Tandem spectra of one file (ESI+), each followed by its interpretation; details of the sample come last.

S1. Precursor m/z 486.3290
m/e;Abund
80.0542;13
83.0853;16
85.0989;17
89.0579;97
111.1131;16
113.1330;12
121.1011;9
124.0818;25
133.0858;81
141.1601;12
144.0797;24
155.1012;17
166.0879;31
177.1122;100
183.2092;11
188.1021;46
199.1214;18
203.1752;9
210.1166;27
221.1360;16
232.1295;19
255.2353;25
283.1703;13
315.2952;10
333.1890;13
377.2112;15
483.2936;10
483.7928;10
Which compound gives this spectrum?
By mass alone: 144.0797 C10H10N+, 133.0858 C6H13O3+, 121.1011 C9H13+, 83.0853 C6H11+. Commonly read as 133.0858 (polyethylene glycol unit), though other structures fit. No confident formula. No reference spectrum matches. Eluted at 405 s.

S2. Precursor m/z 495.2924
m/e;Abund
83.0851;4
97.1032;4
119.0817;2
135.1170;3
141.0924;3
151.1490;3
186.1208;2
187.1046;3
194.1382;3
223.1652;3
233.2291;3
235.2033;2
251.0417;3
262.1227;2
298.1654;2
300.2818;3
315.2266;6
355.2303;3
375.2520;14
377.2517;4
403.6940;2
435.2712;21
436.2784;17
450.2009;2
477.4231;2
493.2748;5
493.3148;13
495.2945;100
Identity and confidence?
Losses from the precursor: C2H4O2 to 435.2712. By mass alone: 83.0851 C6H11+. No confident formula. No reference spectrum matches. Eluted at 400 s.

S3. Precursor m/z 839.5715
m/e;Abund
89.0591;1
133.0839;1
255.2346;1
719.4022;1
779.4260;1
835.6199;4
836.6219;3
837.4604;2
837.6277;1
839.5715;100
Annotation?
Best ion formula, uncertain: C41H84NaO15+. Another ion of the same compound would help confirm this. Eluted at 409 s.

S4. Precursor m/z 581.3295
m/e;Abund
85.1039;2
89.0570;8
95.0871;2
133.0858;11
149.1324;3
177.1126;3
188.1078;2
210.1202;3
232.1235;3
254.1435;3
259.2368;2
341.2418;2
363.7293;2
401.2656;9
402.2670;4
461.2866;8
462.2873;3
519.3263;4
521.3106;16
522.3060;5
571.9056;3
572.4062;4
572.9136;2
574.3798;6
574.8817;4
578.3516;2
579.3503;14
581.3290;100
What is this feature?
Best ion formula, uncertain: C31H49O10+. This scan alone may not settle the call. Eluted at 402 s.

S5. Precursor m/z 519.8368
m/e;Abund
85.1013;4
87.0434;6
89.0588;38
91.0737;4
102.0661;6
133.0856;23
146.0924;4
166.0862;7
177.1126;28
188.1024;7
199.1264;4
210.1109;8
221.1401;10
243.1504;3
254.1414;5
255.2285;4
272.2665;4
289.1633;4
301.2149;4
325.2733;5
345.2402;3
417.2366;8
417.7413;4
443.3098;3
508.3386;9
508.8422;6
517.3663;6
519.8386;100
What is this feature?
By mass alone: 166.0862 C9H12NO2+, 133.0856 C6H13O3+, 102.0661 C3H8N3O+, 89.0588 C4H9O2+, 87.0434 C4H7O2+, 85.1013 C6H13+. Commonly read as 133.0856 (polyethylene glycol unit), 89.0588 (polyethylene glycol unit), though other structures fit. No confident formula. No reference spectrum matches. Eluted at 404 s.

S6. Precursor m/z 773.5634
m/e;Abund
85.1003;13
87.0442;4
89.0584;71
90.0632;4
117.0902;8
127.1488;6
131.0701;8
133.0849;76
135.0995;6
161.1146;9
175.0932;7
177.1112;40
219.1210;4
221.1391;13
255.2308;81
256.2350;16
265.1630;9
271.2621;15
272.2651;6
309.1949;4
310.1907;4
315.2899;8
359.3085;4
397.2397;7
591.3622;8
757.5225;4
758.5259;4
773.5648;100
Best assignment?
By mass alone: 131.0701 C6H11O3+, 117.0902 C6H13O2+, 85.1003 C6H13+. No confident formula. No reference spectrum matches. Eluted at 409 s.

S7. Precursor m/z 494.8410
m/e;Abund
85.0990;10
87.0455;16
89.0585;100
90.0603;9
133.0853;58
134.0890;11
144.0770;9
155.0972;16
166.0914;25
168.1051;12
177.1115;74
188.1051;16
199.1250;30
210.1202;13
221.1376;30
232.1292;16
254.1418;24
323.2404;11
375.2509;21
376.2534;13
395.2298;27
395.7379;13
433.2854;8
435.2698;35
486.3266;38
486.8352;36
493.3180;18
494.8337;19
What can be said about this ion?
By mass alone: 133.0853 C6H13O3+. Commonly read as 133.0853 (polyethylene glycol unit), though other structures fit. No confident formula. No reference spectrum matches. Eluted at 404 s.

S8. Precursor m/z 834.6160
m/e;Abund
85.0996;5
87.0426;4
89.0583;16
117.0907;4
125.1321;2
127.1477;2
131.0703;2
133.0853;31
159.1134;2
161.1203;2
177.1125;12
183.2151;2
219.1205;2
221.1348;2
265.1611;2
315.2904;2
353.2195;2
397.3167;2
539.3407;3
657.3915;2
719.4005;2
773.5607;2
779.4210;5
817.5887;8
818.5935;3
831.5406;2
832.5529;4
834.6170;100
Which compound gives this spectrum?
Losses from the precursor: NH3 to 817.5887. By mass alone: 133.0853 C6H13O3+, 131.0703 C6H11O3+, 127.1477 C9H19+, 125.1321 C9H17+, 117.0907 C6H13O2+. Commonly read as 133.0853 (polyethylene glycol unit), though other structures fit. No confident formula. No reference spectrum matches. Eluted at 409 s.

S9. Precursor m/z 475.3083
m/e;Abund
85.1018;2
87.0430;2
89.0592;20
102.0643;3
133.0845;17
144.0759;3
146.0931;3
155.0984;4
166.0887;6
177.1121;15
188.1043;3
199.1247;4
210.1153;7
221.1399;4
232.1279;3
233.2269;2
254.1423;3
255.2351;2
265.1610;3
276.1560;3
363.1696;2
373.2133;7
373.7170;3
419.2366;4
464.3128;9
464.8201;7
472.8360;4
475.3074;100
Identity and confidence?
By mass alone: 144.0759 C5H10N3O2+, 89.0592 C4H9O2+, 87.0430 C4H7O2+. Commonly read as 89.0592 (polyethylene glycol unit), though other structures fit. No confident formula. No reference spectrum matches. Eluted at 406 s.

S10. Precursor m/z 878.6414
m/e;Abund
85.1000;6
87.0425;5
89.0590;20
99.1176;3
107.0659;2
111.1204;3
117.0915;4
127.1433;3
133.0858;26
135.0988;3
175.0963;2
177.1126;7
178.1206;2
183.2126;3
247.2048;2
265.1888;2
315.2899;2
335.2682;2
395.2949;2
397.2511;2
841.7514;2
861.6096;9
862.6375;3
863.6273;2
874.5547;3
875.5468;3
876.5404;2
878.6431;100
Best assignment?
Losses from the precursor: NH3 to 861.6096. By mass alone: 133.0858 C6H13O3+, 89.0590 C4H9O2+. Commonly read as 133.0858 (polyethylene glycol unit), 89.0590 (polyethylene glycol unit), though other structures fit. No confident formula. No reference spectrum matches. Eluted at 407 s.

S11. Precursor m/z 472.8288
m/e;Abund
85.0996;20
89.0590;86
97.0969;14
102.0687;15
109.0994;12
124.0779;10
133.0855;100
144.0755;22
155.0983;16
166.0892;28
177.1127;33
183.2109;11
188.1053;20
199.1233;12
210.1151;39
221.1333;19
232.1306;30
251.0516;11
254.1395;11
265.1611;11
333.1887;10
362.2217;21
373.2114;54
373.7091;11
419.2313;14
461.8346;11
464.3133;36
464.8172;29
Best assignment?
By mass alone: 133.0855 C6H13O3+, 89.0590 C4H9O2+. Commonly read as 133.0855 (polyethylene glycol unit), 89.0590 (polyethylene glycol unit), though other structures fit. No confident formula. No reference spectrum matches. Eluted at 406 s.

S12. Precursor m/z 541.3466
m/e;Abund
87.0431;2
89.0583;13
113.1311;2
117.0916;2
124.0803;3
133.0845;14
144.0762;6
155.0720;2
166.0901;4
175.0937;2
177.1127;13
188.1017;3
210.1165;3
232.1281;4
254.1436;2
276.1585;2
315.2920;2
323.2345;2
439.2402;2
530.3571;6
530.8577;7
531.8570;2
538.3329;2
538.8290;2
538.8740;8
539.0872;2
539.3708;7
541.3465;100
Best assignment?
By mass alone: 144.0762 C5H10N3O2+, 87.0431 C4H7O2+. No confident formula. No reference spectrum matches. Eluted at 404 s.

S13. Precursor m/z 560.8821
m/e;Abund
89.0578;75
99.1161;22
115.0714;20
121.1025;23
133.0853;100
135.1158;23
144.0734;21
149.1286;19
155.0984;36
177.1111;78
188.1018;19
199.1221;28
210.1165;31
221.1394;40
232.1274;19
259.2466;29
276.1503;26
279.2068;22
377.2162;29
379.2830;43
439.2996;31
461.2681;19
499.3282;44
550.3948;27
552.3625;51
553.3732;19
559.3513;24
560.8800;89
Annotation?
By mass alone: 135.1158 C10H15+, 133.0853 C6H13O3+, 99.1161 C7H15+. Commonly read as 133.0853 (polyethylene glycol unit), though other structures fit. No confident formula. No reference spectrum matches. Eluted at 402 s.

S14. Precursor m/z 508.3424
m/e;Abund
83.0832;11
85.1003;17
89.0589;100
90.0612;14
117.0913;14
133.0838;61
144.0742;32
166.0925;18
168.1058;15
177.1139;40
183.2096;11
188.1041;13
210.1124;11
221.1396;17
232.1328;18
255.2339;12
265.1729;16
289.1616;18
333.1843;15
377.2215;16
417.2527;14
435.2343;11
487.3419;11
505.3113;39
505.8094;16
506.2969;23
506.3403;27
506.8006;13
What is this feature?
By mass alone: 89.0589 C4H9O2+, 85.1003 C6H13+. Commonly read as 89.0589 (polyethylene glycol unit), though other structures fit. No confident formula. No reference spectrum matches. Eluted at 404 s.

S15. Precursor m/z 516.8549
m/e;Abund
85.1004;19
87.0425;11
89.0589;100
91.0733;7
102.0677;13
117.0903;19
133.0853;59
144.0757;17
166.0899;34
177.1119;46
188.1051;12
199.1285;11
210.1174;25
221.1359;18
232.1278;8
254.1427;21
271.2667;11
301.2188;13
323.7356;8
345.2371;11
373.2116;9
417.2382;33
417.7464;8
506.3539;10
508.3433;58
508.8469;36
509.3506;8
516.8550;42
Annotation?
By mass alone: 144.0757 C5H10N3O2+, 133.0853 C6H13O3+, 117.0903 C6H13O2+, 89.0589 C4H9O2+, 85.1004 C6H13+. Commonly read as 133.0853 (polyethylene glycol unit), 89.0589 (polyethylene glycol unit), though other structures fit. No confident formula. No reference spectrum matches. Eluted at 404 s.

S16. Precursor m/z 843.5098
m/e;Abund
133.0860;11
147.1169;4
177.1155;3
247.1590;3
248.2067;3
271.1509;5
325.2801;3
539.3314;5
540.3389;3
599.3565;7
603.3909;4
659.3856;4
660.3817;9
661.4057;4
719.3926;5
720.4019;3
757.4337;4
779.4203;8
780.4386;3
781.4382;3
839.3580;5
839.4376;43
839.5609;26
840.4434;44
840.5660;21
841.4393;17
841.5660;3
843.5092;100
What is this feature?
By mass alone: 147.1169 C11H15+, 133.0860 C6H13O3+. Commonly read as 133.0860 (polyethylene glycol unit), though other structures fit. No confident formula. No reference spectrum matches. Eluted at 402 s.

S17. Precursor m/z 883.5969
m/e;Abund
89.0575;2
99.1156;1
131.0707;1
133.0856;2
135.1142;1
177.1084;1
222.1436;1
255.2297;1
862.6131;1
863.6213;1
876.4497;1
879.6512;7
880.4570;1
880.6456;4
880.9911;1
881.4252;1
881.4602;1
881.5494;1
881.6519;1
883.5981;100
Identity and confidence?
Best ion formula, uncertain: C43H88NaO16+. Another ion of the same compound would help confirm this. Eluted at 406 s.

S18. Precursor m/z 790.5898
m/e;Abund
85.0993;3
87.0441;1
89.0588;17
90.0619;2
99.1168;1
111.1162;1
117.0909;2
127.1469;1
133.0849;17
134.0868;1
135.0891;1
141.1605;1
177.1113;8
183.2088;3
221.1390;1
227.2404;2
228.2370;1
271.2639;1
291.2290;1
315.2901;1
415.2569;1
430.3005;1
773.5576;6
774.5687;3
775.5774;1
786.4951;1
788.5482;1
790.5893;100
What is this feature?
C39H84NO14+; most likely C39H80O14 as [M+NH4]+. No structure assigned. Likely class: Organooxygen compounds. Eluted at 410 s.
Assigned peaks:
  87.0441: C4H7O2+
  89.0588: C4H9O2+
  99.1168: C7H15+
  111.1162: C8H15+
  117.0909: C6H13O2+
  127.1469: C9H19+
  133.0849: C6H13O3+
  773.5576: C39H81O14+
  790.5893: precursor
Structure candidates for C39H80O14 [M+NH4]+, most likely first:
  CCCCCCCCCCCCCOCCOCCOCCOCCOCCOCCOCCOCCOCCOCCOCCOCCOCCO, p=37%
  CC(C)CCCCCCCCCCOCCOCCOCCOCCOCCOCCOCCOCCOCCOCCOCCOCCOCCO, p=6%
  something else, p=57%

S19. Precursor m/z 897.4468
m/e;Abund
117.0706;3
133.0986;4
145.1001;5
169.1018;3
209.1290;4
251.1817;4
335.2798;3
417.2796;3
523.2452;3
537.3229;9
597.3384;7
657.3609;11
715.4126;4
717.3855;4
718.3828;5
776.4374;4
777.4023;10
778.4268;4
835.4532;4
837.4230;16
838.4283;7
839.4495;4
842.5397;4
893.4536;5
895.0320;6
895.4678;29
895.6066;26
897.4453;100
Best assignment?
Best ion formula, uncertain: C43H70NaO18+. This scan alone may not settle the call. Eluted at 403 s.

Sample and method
Source: Homo sapiens
Acquired on: maXis
Study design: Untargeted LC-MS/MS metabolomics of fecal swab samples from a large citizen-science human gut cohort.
Material: feces
Extract: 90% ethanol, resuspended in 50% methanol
Clinical group: healthy
Title: AmericanGut3K dataset
Repository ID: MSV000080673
